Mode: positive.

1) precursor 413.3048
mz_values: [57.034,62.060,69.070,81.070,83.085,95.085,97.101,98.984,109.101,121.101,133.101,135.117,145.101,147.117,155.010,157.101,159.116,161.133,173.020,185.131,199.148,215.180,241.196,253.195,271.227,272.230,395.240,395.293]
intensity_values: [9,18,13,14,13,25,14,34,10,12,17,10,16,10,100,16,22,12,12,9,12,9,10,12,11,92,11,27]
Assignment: Best ion formula, uncertain: C27H41O3+. RT 5.3 min.

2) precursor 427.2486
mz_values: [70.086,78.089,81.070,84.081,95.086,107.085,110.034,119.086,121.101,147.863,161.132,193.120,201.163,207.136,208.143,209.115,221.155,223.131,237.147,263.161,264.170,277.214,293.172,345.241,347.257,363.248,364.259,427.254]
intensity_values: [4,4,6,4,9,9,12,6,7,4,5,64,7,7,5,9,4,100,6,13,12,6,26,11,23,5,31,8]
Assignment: Best ion formula, uncertain: C26H35O5+. A better scan would help confirm this. Much of the strong signal is not assigned to this ion. RT 5.3 min.

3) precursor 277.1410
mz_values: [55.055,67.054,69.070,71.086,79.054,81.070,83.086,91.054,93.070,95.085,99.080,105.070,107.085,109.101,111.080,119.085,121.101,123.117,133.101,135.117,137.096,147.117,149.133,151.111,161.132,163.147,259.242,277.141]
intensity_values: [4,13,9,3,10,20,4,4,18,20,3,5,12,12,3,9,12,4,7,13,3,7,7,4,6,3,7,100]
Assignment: Ion C14H22NaO4+, likely [M+Na]+ of C14H22O4; structure open. RT 5.3 min.
Annotated peaks: 55.055 = C4H7+ | 67.054 = C5H7+ | 69.070 = C5H9+ | 71.086 = C5H11+ | 79.054 = C6H7+ | 81.070 = C6H9+ | 83.086 = C6H11+ | 91.054 = C7H7+ | 93.070 = C7H9+ | 95.085 = C7H11+ | 99.080 = C6H11O+ | 105.070 = C8H9+ | 107.085 = C8H11+ | 109.101 = C8H13+ | 111.080 = C7H11O+ | 119.085 = C9H11+ | 121.101 = C9H13+ | 123.117 = C9H15+ | 133.101 = C10H13+ | 135.117 = C10H15+ | 137.096 = C9H13O+ | 147.117 = C11H15+ | 149.133 = C11H17+ | 151.111 = C10H15O+ | 161.132 = C12H17+ | 163.147 = C12H19+ | 277.141 = precursor

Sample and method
Source given for the study: environmental samples
Instrument: Q Exactive
This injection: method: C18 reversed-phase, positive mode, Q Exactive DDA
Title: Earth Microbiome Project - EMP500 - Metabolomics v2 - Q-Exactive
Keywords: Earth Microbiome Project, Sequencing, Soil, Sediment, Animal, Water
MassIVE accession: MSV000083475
